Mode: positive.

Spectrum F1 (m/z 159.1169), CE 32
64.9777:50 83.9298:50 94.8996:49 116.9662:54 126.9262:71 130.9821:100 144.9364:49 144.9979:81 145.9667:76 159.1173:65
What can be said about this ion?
Ion formula C12H15+; adduct and structure open. This scan alone may not settle the call. Some main peaks are unassigned, so the spectrum may be mixed. The spectrum may be mixed. Elutes at 624 s.

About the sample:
Source: Homo sapiens
MS platform: Thermo Q Exactive HF-X Orbitrap
Run type: standard
Material: NIST SRM 1950 blood plasma
Run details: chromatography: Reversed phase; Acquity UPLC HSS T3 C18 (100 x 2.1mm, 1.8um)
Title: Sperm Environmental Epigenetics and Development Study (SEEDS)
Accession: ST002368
